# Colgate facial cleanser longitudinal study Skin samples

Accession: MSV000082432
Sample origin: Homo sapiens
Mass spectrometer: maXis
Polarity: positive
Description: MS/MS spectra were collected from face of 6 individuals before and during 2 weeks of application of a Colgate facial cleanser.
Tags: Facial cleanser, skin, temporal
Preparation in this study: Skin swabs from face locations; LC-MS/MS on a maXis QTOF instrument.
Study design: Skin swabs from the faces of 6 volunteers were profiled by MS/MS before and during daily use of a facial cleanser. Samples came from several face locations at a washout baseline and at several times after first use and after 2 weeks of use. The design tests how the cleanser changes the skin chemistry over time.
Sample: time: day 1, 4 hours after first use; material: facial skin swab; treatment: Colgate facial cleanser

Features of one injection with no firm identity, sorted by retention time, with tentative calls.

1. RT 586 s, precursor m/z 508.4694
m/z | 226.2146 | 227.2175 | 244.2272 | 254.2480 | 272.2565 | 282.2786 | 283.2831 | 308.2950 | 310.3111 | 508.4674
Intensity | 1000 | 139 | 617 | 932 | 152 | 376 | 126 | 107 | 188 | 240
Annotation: Likely the lipid Cer 32:2;O2 (C32H61NO3, [M+H]+).
Peak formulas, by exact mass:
- 508.4674 C32H62NO3+ precursor
- 310.3111 C20H40NO+
- 308.2950 C20H38NO+
- 282.2786 C18H36NO+
- 272.2565 C16H34NO2+
- 254.2480 C16H32NO+
- 244.2272 C14H30NO2+
- 226.2146 C14H28NO+

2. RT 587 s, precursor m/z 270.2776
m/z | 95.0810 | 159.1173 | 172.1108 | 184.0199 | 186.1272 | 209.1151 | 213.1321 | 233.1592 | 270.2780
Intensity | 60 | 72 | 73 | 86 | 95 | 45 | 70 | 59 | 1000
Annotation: Tentative composition C17H36NO+. This scan alone may not settle the call.

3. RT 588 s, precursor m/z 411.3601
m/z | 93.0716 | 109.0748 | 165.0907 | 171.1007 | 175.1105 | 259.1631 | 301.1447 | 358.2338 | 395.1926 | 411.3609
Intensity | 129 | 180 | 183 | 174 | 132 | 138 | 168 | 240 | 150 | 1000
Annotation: Tentative composition C29H47O+. This ion alone may not settle the call. Some main peaks are unassigned, so the spectrum may be mixed.

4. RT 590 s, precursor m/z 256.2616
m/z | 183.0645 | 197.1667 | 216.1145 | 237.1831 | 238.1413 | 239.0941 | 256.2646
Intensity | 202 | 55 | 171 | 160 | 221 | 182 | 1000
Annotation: Tentative composition C16H34NO+. This scan alone may not settle the call.

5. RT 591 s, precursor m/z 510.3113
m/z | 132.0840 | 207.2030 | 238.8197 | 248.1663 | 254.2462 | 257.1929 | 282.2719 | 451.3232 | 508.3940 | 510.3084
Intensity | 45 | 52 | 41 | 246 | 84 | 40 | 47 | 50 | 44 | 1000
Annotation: Tentative composition C33H40N3O2+. This scan alone may not settle the call.

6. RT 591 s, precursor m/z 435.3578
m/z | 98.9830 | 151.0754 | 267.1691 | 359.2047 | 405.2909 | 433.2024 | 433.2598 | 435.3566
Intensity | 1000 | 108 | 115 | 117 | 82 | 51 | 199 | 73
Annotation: Likely formula C24H51O4P ([M+H]+, ion C24H52O4P+). Likely class: Organic phosphoric acids and derivatives. This scan alone may not settle the call.
Peak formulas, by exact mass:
- 435.3566 C24H52O4P+ precursor
- 98.9830 H4O4P+
Possible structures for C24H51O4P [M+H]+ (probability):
- 0.35 Tris(2-ethylhexyl)phosphate, CCCCC(CC)COP(=O)(OCC(CC)CCCC)OCC(CC)CCCC
- 0.06 didodecyl hydrogen phosphate, CCCCCCCCCCCCOP(=O)(O)OCCCCCCCCCCCC
- 0.04 trioctyl phosphate, CCCCCCCCOP(=O)(OCCCCCCCC)OCCCCCCCC
- 0.55 other

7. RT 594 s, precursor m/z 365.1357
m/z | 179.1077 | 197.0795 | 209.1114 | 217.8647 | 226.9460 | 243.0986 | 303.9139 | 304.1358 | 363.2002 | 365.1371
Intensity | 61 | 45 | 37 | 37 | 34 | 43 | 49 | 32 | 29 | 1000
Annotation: Tentative composition C20H22NaO5+.

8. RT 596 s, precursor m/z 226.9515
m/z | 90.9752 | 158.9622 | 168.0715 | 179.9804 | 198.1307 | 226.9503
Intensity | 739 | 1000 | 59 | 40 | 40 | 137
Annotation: Reads as salt cluster ion (C3HO4F3Na3+). This scan alone may not settle the call.
